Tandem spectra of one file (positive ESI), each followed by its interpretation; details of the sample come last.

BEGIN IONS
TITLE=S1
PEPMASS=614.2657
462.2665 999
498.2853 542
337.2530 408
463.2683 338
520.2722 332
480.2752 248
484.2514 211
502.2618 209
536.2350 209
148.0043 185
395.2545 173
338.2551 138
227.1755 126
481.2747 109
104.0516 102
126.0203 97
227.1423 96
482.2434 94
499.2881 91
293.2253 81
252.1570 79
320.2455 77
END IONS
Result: Formula candidates: C33H39F3N3O3S+ (score 0.32, explains 100%). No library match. RT = 3.5 min

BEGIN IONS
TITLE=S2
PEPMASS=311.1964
196.1335 999 C11H18NO2+
168.1376 391 C10H18NO+
197.1349 125
211.1055 117
213.1256 99
120.0814 92 C8H10N+
86.0956 77 C5H12N+
252.1497 72
249.1584 57 C14H21N2O2+
291.1859 57
110.0690 55
291.1689 55
191.1175 48 C11H15N2O+
207.1172 47
267.1723 46
288.1800 46
153.0926 45
309.2234 45
99.0790 42
167.0854 42 C13H11+
209.1357 42
307.8621 42
END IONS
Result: Likely formula C16H26N2O4 ([M+H]+, ion C16H27N2O4+). RT = 3.5 min

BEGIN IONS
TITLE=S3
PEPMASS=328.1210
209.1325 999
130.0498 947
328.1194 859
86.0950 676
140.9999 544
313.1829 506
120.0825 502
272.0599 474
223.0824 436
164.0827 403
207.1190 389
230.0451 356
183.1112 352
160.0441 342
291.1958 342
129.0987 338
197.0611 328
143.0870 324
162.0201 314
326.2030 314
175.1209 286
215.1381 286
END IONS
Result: Precursor loses C4H8 to 272.0599. Fragments with one fitting formula: 130.0498 C5H8NO3+. No confident formula. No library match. RT = 3.3 min

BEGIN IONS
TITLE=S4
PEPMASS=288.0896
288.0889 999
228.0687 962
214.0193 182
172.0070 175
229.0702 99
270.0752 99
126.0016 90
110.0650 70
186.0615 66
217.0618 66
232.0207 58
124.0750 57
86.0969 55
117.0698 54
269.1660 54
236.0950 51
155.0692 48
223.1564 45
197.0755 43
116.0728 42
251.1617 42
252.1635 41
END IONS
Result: Precursor loses C2H4O2 to 228.0687. Fragments with one fitting formula: 117.0698 C9H9+, 86.0969 C5H12N+. No confident formula. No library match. RT = 3.4 min

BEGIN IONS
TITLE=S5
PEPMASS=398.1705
227.1180 999 C14H15N2O+
398.1696 642 C21H24N3O5+ precursor
213.1237 508 C10H17N2O3+
255.1128 432 C15H15N2O2+
283.1073 209 C16H15N2O3+
228.1225 137
214.1273 90
130.0650 70 C9H8N+
116.0714 58 C5H10NO2+
209.1097 58
158.0616 44
284.1133 29
143.1195 23
86.0966 22
256.1102 20
227.0870 20
156.1372 20
110.0712 18
184.1356 17
251.1778 17
307.1507 16
187.1066 15
END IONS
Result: Likely formula C21H23N3O5 ([M+H]+, ion C21H24N3O5+). RT = 3.5 min.
Candidates for C21H23N3O5 [M+H]+, with the chance of each: O=C(Cc1c[nH]c2ccccc12)C(=O)N1CCCC1C(=O)N1CCCC1C(=O)O (in silico) (0.21); other (0.79)

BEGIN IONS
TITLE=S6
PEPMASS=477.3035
227.1763 999
199.1808 789 C11H23N2O+
477.3056 659 C23H42N4NaO5+ precursor
86.0959 534 C5H12N+
284.1244 500 C12H18N3O5+
340.2577 464
462.2682 308
126.0206 208
397.2107 206
120.0807 180 C8H10N+
155.0821 171
215.1423 170 C15H19O+
251.1811 144 C19H23+
364.2254 134
229.1516 115 C9H22N2NaO3+
130.0496 108 C5H8NO3+
475.2970 107
116.0714 102 C5H10NO2+
209.1321 100 C16H17+
228.1801 99
331.2337 93
285.1242 91
END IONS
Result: Likely formula C23H42N4O5 ([M+Na]+, ion C23H42N4NaO5+). Another ion of the same compound would help confirm this. RT = 3.5 min

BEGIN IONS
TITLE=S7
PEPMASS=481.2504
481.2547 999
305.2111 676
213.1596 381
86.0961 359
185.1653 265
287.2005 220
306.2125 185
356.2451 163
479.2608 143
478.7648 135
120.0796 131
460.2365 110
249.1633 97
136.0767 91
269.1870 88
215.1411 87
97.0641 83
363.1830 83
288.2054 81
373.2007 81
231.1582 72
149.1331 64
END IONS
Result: Fragments with one fitting formula: 149.1331 C11H17+, 136.0767 C8H10NO+, 86.0961 C5H12N+. No confident formula. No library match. RT = 3.3 min

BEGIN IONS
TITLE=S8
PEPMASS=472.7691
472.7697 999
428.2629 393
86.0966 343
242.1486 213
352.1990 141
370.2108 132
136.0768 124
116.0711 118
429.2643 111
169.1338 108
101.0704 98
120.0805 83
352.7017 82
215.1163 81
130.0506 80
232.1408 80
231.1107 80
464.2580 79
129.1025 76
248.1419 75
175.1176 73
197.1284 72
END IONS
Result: Fragments with one fitting formula: 136.0768 C8H10NO+, 130.0506 C5H8NO3+, 120.0805 C8H10N+, 116.0711 C5H10NO2+, 101.0704 C4H9N2O+, 86.0966 C5H12N+. No confident formula. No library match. RT = 3.3 min

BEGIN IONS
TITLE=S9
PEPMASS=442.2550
327.1917 999 C16H27N2O5+
228.1233 713 C11H18NO4+
215.1401 575 C10H19N2O3+
116.0712 487 C5H10NO2+
86.0965 266 C5H12N+
200.1289 260 C10H18NO3+
442.2520 138 C21H36N3O7+ precursor
328.1957 112
440.2975 104
229.1544 102 C11H21N2O3+
356.2273 94
229.1283 80
216.1407 61
440.2476 59
183.1501 57 C10H19N2O+
231.1718 51 C11H23N2O3+
120.0803 46 C8H10N+
326.2058 45 C16H28N3O4+
201.1279 41 C14H17O+
439.2927 41
235.1128 41 C17H15O+
147.1131 40
END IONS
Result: [M+H]+ of C21H35N3O7; a weak lead is COC(=O)CCC(=O)NC(CC(C)C)C(=O)NC(C(=O)N1CCCC1C(=O)O)C(C)C or something close to it. RT = 3.3 min.
Candidates for C21H35N3O7 [M+H]+, with the chance of each: COC(=O)CCC(=O)NC(CC(C)C)C(=O)NC(C(=O)N1CCCC1C(=O)O)C(C)C (0.11); CC(C)CC(NC(=O)CCCC(=O)O)C(=O)NC(C(=O)N1CCCC1C(=O)O)C(C)C (in silico) (0.03); other (0.86)

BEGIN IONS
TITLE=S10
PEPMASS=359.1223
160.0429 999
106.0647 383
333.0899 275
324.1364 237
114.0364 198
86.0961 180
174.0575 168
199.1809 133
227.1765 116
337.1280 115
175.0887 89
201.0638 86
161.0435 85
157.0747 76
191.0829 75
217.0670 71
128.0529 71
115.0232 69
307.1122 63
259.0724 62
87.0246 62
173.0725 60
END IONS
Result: Fragments with one fitting formula: 106.0647 C7H8N+, 86.0961 C5H12N+. No confident formula. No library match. RT = 3.5 min

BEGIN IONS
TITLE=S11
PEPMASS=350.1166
160.0427 999 C6H10NO2S+
273.0742 163 C13H11N3O4+•
191.0822 144 C10H11N2O2+
114.0370 121 C5H8NS+
161.0452 101
153.0177 86 C7H5O4+
120.0793 81
331.1872 66
285.1826 64
350.1181 53 C16H20N3O4S+ precursor
126.0218 49 C2H8NO3S+
289.1812 45
348.1847 42
267.1688 41
162.0391 40
333.2052 40
313.1494 37
130.0499 35
284.1781 35
330.1799 32
86.0933 32
151.1098 31
END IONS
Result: [M+H]+ of C16H19N3O4S; a weak lead is Ampicillin, CC1(C)SC2C(NC(=O)C(N)c3ccccc3)C(=O)N2C1C(=O)O or something close to it. RT = 3.4 min.
Candidates for C16H19N3O4S [M+H]+, with the chance of each: Ampicillin, CC1(C)SC2C(NC(=O)C(N)c3ccccc3)C(=O)N2C1C(=O)O (0.57); Penicillin T, CC1(C)SC2C(NC(=O)Cc3ccc(N)cc3)C(=O)N2C1C(=O)O (0.03); CC1(C)SC(C2NC(=O)C(c3ccccc3)NC2=O)NC1C(=O)O (0.03); other (0.37)

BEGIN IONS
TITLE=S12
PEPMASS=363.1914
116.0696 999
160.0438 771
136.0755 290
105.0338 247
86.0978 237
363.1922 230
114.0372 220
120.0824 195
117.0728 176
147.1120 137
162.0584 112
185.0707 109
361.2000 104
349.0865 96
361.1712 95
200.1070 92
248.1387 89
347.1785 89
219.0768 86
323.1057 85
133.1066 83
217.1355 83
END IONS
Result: Likely formula C19H26N2O5 ([M+H]+, ion C19H27N2O5+). RT = 3.3 min

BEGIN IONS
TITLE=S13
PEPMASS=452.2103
267.1744 999 C19H23O+
313.1780 935 C20H25O3+
434.2029 555
86.0950 317
249.1640 299 C19H21+
293.2173 248 C18H31NS+•
268.1808 229 C19H24O+•
122.0273 197 C3H8NO2S+
211.1077 191
136.0755 179 C8H10NO+
449.2375 174
147.0813 159 C10H11O+
129.1035 152
120.0799 138 C8H10N+
314.1804 138
450.2469 135
126.0227 119 C2H8NO3S+
341.1794 119 C18H29O4S+
435.2095 117 C23H33NO5S+•
118.0792 112
239.1785 101 C18H23+
116.0691 99
END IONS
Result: Ion formula probably C23H34NO6S+. RT = 3.5 min

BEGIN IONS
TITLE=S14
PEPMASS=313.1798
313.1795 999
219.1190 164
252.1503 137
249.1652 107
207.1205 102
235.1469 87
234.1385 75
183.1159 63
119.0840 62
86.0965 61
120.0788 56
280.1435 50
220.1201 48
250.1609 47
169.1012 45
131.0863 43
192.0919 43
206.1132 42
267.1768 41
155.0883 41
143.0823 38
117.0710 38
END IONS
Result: Precursor loses CH2O2 + H2O to 249.1652. Fragments with one fitting formula: 169.1012 C13H13+, 131.0863 C10H11+, 117.0710 C9H9+, 86.0965 C5H12N+. No confident formula. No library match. RT = 3.3 min

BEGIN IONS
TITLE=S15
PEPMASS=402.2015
140.0714 999 C7H10NO2+
287.1343 868
116.0706 637 C5H10NO2+
259.1413 542
120.0806 451 C8H10N+
112.0762 373 C6H10NO+
86.0965 334 C5H12N+
402.2024 317 C21H28N3O5+ precursor
288.1420 312
400.2431 270
143.1193 261
215.1164 231 C13H15N2O+
161.0908 220
359.1887 184
118.0868 181 C5H12NO2+
219.1300 181
227.1160 178 C11H17NO4+•
175.1480 170 C13H19+
138.0614 153
213.1663 153
183.1171 147 C14H15+
136.0742 145
END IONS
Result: Ion formula probably C21H28N3O5+. RT = 3.4 min.
Candidates for C21H27N3O5 [M+H]+, with the chance of each: CC(=O)N1CCCC1C(=O)NC(Cc1ccccc1)C(=O)N1CCCC1C(=O)O (in silico) (0.11); other (0.89)

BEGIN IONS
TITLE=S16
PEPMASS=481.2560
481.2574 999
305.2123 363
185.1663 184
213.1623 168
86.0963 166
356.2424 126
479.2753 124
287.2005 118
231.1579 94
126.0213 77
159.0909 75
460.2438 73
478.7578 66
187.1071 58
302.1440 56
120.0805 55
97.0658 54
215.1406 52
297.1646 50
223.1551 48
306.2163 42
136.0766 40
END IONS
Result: Fragments with one fitting formula: 136.0766 C8H10NO+, 120.0805 C8H10N+, 97.0658 C6H9O+, 86.0963 C5H12N+. No confident formula. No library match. RT = 3.3 min

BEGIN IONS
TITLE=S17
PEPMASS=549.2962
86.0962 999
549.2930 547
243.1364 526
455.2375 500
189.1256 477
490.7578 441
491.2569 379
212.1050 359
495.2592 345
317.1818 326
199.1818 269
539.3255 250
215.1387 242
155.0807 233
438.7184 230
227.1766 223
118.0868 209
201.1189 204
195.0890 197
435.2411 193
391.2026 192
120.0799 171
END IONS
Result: Fragments with one fitting formula: 118.0868 C5H12NO2+, 86.0962 C5H12N+. No confident formula. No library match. RT = 3.3 min

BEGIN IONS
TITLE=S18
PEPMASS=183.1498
183.1487 999 C10H19N2O+ precursor
156.1382 687 C9H18NO+
157.1446 82
159.9663 61
85.0630 43
169.0690 41
139.1063 36
110.0739 34
115.9814 30
END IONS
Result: Likely formula C10H18N2O ([M+H]+, ion C10H19N2O+). This scan alone may not settle the call. RT = 3.4 min

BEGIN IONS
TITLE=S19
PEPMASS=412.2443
196.1327 999 C11H18NO2+
168.1393 468 C10H18NO+
120.0816 193 C8H10N+
86.0956 135 C5H12N+
398.1662 114
412.2446 107 C20H34N3O6+ precursor
227.1212 97
394.2296 88
157.1351 82
197.1378 70
129.1046 62
300.1516 61
231.1717 59 C11H23N2O3+
249.1698 54 C12H25O5+
110.0749 48
116.0692 48
169.1394 48
410.1797 46
410.1976 44
190.1043 40
314.1151 40
409.7431 39
END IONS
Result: Ion formula probably C20H34N3O6+. RT = 3.4 min

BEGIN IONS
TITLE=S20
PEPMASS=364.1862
336.1919 999 C17H26N3O4+
364.1860 993 C18H26N3O5+ precursor
160.0420 368
239.1391 291 C12H19N2O3+
221.1306 178
110.0607 145 C6H8NO+
320.1953 131 C17H26N3O3+
116.0698 130 C5H10NO2+
183.0756 123 C8H11N2O3+
207.1147 119
337.1899 110
292.2051 107
193.1343 92 C11H17N2O+
212.1311 89
323.1033 81
223.1474 78 C17H19+
153.1382 74 C9H17N2+
179.1198 73
105.0323 70
249.1233 68 C13H17N2O3+
211.1433 61 C11H19N2O2+
126.0245 55
END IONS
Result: The ion is C18H26N3O5+. This scan alone may not settle the call. RT = 3.4 min

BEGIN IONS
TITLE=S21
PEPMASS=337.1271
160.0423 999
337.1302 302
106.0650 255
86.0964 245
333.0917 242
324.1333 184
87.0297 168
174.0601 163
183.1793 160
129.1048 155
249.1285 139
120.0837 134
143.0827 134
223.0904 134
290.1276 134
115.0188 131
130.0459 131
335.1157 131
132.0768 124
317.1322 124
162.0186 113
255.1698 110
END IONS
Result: Fragments with one fitting formula: 106.0650 C7H8N+, 86.0964 C5H12N+. No confident formula. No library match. RT = 3.5 min

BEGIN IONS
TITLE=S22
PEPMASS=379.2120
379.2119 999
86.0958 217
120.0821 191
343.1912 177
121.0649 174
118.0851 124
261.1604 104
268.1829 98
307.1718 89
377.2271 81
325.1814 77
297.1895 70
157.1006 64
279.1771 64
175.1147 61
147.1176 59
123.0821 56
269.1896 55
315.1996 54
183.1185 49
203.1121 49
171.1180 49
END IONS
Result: Precursor loses 2 H2O to 343.1912, 3 H2O to 325.1814. Fragments with one fitting formula: 171.1180 C13H15+, 157.1006 C12H13+, 147.1176 C11H15+, 118.0851 C5H12NO2+, 86.0958 C5H12N+. No confident formula. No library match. RT = 3.3 min

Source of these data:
Sample origin: Mus musculus
Acquired on: maXis
Preparation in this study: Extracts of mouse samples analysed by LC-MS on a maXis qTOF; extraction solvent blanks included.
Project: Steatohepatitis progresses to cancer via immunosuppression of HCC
Tags: HCC, NAFLD, NASH
